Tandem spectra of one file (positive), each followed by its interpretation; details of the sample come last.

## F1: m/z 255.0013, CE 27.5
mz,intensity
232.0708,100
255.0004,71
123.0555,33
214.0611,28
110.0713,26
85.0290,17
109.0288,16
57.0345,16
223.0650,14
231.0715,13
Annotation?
Unknown.

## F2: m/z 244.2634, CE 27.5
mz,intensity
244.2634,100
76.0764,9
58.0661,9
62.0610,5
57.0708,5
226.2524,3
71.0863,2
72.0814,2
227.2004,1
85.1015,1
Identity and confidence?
Losses from the precursor: H2O to 226.2524. Best ion formula, uncertain: C15H34NO+. The call may need more than this one scan.

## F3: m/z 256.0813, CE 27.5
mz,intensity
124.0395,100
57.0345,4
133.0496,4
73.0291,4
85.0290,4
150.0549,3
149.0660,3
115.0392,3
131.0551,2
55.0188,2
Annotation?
Losses from the precursor: C5H8O4 to 124.0395. [M]+ of C11H14NO6, probably ribosylnicotinic acid, O=C([O-])c1ccc[n+](C2OC(CO)C(O)C2O)c1.
Chance of each structure for C11H13NO6 [M]+: ribosylnicotinic acid, O=C([O-])c1ccc[n+](C2OC(CO)C(O)C2O)c1: 0.82 | none of these: 0.18

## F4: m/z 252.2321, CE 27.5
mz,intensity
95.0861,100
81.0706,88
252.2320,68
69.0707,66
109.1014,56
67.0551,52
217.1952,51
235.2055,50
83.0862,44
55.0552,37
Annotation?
Losses from the precursor: NH3 to 235.2055, H2O + NH3 to 217.1952. Tentatively the lipid FA 16:2 amide (C16H29NO, [M+H]+).

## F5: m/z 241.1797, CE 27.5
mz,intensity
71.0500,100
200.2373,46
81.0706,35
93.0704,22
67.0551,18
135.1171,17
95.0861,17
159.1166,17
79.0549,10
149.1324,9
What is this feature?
C14H25O3+; most likely C14H24O3 as [M+H]+. No structure assigned.
Chance of each structure for C14H24O3 [M+H]+: methyl 12-methoxydodeca-9,11-dienoate, COC=CC=CCCCCCCCC(=O)OC: 0.21 | none of these: 0.79

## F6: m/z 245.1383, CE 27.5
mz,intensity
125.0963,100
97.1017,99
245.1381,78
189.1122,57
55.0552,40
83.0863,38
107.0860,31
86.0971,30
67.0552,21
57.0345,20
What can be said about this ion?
Losses from the precursor: C6H10O5 to 83.0863. Small ions: 125.0963 C8H13O+, 107.0860 C8H11+, 97.1017 C7H13+, 86.0971 C5H12N+. Possible markers: 86.0971 (leucine or isoleucine immonium).

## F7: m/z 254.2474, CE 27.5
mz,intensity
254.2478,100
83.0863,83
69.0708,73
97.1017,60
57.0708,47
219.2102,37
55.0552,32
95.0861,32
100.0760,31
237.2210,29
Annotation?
Losses from the precursor: NH3 to 237.2210, H2O + NH3 to 219.2102. C16H32NO+; most likely C16H31NO as [M+H]+. No structure assigned.

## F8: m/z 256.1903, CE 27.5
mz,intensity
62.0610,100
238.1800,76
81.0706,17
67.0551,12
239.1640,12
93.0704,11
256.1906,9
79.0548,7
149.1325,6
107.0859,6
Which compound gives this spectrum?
Losses from the precursor: NH3 to 239.1640, H2O to 238.1800. Tentatively the lipid NAE 12:2;O (C14H25NO3, [M+H]+).

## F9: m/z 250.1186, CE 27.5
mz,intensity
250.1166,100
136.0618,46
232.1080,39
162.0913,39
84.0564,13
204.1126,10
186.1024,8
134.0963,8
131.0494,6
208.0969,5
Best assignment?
Losses from the precursor: H2O to 232.1080, CH2O2 to 204.1126, CH2O2 + H2O to 186.1024. Small ions: 134.0963 C9H12N+.

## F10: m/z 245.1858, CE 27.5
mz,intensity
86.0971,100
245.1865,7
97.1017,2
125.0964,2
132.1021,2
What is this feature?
Tentatively Leucylleucine, CC(C)CC(N)C(=O)NC(CC(C)C)C(=O)O or a related isomer (C12H24N2O3, [M+H]+).
Chance of each structure for C12H24N2O3 [M+H]+: Leucylleucine, CC(C)CC(N)C(=O)NC(CC(C)C)C(=O)O: 0.37 | H-Leu-Ile-OH, CCC(C)C(NC(=O)C(N)CC(C)C)C(=O)O: 0.04 | none of these: 0.59

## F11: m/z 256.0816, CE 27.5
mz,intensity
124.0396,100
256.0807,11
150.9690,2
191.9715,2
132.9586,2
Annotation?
Losses from the precursor: C5H8O4 to 124.0396. C11H14NO6+; most likely C11H13NO6 as [M+H]+. No structure assigned.
Chance of each structure for C11H13NO6 [M+H]+: ribosylnicotinic acid, O=C([O-])c1ccc[n+](C2OC(CO)C(O)C2O)c1: 0.21 | O=C(OC1OC(CO)C(O)C1O)c1cccnc1: 0.11 | O=C(OC1OC(CO)C(O)C1O)c1ccccn1: 0.06 | O=C(OC1OC(CO)C(O)C1O)c1ccncc1: 0.04 | none of these: 0.58

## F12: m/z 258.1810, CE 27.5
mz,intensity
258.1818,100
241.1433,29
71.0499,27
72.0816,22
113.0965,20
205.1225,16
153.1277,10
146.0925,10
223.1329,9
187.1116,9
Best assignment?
Small ions: 153.1277 C10H17O+, 146.0925 C5H12N3O2+, 113.0965 C7H13O+.

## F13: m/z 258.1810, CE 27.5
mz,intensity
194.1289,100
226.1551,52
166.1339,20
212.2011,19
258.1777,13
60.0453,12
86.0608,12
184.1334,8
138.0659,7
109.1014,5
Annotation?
Losses from the precursor: CH4O to 226.1551. Small ions: 166.1339 C9H16N3+, 86.0608 C4H8NO+. Candidate ion formulas, none certain: C12H24N3O3+ 0.53. If right, neutral C12H23N3O3, [M+H]+.

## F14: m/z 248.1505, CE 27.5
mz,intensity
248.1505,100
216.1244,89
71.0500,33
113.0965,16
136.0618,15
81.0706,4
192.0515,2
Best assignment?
Losses from the precursor: CH4O to 216.1244. C12H18N5O+; most likely C12H17N5O as [M+H]+. No structure assigned.
Chance of each structure for C12H17N5O [M+H]+: N-(3-methoxycyclohexyl)-7H-purin-6-amine, COC1CCCC(Nc2ncnc3nc[nH]c23)C1: 0.13 | N-(3-methoxy-2,2-dimethylcyclobutyl)-7H-purin-6-amine, COC1CC(Nc2ncnc3nc[nH]c23)C1(C)C: 0.08 | none of these: 0.79

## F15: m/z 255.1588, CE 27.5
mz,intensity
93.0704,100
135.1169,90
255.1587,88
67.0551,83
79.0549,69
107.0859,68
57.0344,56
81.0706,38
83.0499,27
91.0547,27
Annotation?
C14H23O4+; most likely C14H22O4 as [M+H]+. No structure assigned.

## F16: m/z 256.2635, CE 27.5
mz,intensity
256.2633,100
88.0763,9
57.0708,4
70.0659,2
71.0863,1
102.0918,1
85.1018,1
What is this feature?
Small ions: 102.0918 C5H12NO+, 88.0763 C4H10NO+, 85.1018 C6H13+.

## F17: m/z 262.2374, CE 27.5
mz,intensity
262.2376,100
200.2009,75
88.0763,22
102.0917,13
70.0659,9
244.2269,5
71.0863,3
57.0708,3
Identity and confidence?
[M+H]+ of C14H31NO3, probably 2-[2-(2-hydroxyethoxy)ethyl-octylamino]ethanol, CCCCCCCCN(CCO)CCOCCO. Likely class: Organonitrogen compounds.
Chance of each structure for C14H31NO3 [M+H]+: 2-[2-(2-hydroxyethoxy)ethyl-octylamino]ethanol, CCCCCCCCN(CCO)CCOCCO: 0.70 | none of these: 0.30

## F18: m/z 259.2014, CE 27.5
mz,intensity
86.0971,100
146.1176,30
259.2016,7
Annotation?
Tentatively Leu-leu-ome, COC(=O)C(CC(C)C)NC(=O)C(N)CC(C)C or a related isomer (C13H26N2O3, [M+H]+).
Chance of each structure for C13H26N2O3 [M+H]+: Leu-leu-ome, COC(=O)C(CC(C)C)NC(=O)C(N)CC(C)C: 0.52 | none of these: 0.48

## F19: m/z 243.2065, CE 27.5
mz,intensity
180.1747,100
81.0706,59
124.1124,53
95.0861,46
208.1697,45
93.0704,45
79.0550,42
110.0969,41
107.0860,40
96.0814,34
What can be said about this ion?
Losses from the precursor: H2O + NH3 to 208.1697. C13H27N2O2+; most likely C13H23NO2 as [M+NH4]+. No structure assigned.
Chance of each structure for C13H23NO2 [M+NH4]+: 12-cyanododecanoic acid, N#CCCCCCCCCCCCC(=O)O: 0.32 | none of these: 0.68

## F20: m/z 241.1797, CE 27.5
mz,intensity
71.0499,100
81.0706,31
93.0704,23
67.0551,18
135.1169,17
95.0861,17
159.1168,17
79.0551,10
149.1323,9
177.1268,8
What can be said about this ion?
C14H25O3+; most likely C14H24O3 as [M+H]+. No structure assigned.
Chance of each structure for C14H24O3 [M+H]+: methyl 12-methoxydodeca-9,11-dienoate, COC=CC=CCCCCCCCC(=O)OC: 0.21 | none of these: 0.79

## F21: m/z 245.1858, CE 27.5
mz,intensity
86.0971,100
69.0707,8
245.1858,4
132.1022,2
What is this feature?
Tentatively H-Leu-Ile-OH, CCC(C)C(NC(=O)C(N)CC(C)C)C(=O)O or a related isomer (C12H24N2O3, [M+H]+). Likely class: Carboxylic acids and derivatives.
Chance of each structure for C12H24N2O3 [M+H]+: Isoleucylisoleucine, CCC(C)C(N)C(=O)NC(C(=O)O)C(C)CC: 0.06 | Leucylleucine, CC(C)CC(N)C(=O)NC(CC(C)C)C(=O)O: 0.05 | H-Leu-Ile-OH, CCC(C)C(NC(=O)C(N)CC(C)C)C(=O)O: 0.05 | H-Ile-Leu-OH, CCC(C)C(N)C(=O)NC(CC(C)C)C(=O)O: 0.04 | none of these: 0.80

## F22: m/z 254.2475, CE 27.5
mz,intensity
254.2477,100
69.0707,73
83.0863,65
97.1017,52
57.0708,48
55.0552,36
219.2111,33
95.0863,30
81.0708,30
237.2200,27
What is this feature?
Losses from the precursor: H2O + NH3 to 219.2111. C16H32NO+; most likely C16H31NO as [M+H]+. No structure assigned. Likely class: Fatty Acyls.

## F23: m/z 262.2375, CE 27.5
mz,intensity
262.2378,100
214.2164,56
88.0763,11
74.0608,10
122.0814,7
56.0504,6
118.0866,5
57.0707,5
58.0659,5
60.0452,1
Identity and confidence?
Tentatively N,N-bis(2-hydroxyethyl)decan-1-amine oxide, CCCCCCCCCC[N+]([O-])(CCO)CCO or a related isomer (C14H31NO3, [M+H]+).
Chance of each structure for C14H31NO3 [M+H]+: N,N-bis(2-hydroxyethyl)decan-1-amine oxide, CCCCCCCCCC[N+]([O-])(CCO)CCO: 0.65 | none of these: 0.35

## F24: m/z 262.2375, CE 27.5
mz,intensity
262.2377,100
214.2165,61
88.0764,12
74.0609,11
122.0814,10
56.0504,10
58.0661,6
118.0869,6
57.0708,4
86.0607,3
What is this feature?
Tentatively N,N-bis(2-hydroxyethyl)decan-1-amine oxide, CCCCCCCCCC[N+]([O-])(CCO)CCO or a related isomer (C14H31NO3, [M+H]+).
Chance of each structure for C14H31NO3 [M+H]+: N,N-bis(2-hydroxyethyl)decan-1-amine oxide, CCCCCCCCCC[N+]([O-])(CCO)CCO: 0.65 | none of these: 0.35

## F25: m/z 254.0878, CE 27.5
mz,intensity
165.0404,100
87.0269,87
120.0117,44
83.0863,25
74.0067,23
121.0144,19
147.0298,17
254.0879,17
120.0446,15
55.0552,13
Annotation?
Best ion formula, uncertain: C9H20NO3S2+.

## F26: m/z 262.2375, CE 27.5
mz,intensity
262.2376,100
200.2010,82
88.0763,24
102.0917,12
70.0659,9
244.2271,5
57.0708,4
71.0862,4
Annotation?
[M+H]+ of C14H31NO3, probably 2-[2-(2-hydroxyethoxy)ethyl-octylamino]ethanol, CCCCCCCCN(CCO)CCOCCO. Likely class: Organonitrogen compounds.
Chance of each structure for C14H31NO3 [M+H]+: 2-[2-(2-hydroxyethoxy)ethyl-octylamino]ethanol, CCCCCCCCN(CCO)CCOCCO: 0.70 | none of these: 0.30

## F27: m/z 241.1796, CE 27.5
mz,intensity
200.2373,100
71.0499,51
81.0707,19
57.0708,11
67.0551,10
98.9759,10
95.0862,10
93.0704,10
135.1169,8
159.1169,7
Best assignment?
Best ion formula, uncertain: C14H25O3+.

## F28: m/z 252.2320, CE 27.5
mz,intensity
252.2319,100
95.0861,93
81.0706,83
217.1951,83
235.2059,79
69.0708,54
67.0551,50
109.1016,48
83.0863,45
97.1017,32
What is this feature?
Losses from the precursor: NH3 to 235.2059, H2O + NH3 to 217.1951. Tentatively the lipid FA 16:2 amide (C16H29NO, [M+H]+).

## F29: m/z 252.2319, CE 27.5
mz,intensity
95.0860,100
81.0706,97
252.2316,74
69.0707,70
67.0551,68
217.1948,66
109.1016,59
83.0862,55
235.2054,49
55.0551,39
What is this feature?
Losses from the precursor: NH3 to 235.2054, H2O + NH3 to 217.1948. Tentatively the lipid FA 16:2 amide (C16H29NO, [M+H]+).

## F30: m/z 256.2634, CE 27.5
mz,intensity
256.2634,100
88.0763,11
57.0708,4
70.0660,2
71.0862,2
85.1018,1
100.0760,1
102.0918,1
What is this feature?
Tentatively 4-Dodecylmorpholine, CCCCCCCCCCCCN1CCOCC1 or a related isomer (C16H33NO, [M+H]+).
Chance of each structure: 4-Dodecylmorpholine, CCCCCCCCCCCCN1CCOCC1 as [M+H]+: 0.58 | Lauryldiethanolamine, CCCCCCCCCCCCN(CCO)CCO as [M+H-H2O]+: 0.13 | none of these: 0.29

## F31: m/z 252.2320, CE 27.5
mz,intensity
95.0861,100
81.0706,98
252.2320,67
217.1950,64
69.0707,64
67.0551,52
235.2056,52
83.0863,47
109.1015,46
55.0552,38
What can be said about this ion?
Losses from the precursor: NH3 to 235.2056, H2O + NH3 to 217.1950. Tentatively the lipid FA 16:2 amide (C16H29NO, [M+H]+).

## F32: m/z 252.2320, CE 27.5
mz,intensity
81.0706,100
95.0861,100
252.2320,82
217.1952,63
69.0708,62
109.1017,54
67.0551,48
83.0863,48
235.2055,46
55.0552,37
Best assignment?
Losses from the precursor: NH3 to 235.2055, H2O + NH3 to 217.1952. Tentatively the lipid FA 16:2 amide (C16H29NO, [M+H]+).

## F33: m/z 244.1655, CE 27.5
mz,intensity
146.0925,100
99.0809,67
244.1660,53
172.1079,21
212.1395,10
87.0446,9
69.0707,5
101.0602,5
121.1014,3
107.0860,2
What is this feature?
Best ion formula, uncertain: C11H22N3O3+.
Chance of each structure for C11H21N3O3 [M+H]+: NC(N)=NCCCC(=O)OC1CCC(O)CC1 (in silico): 0.11 | none of these: 0.89

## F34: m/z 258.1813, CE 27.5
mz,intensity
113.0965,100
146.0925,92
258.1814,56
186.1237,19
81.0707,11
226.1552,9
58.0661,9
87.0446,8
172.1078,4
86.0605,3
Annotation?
Small ions: 146.0925 C5H12N3O2+, 113.0965 C7H13O+, 87.0446 C4H7O2+. Candidate ion formulas, none certain: C12H24N3O3+ 0.84. If right, neutral C12H23N3O3, [M+H]+.

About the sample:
Species named by the depositors: Astragalus membranaceus
Instrument: Q Exactive
Data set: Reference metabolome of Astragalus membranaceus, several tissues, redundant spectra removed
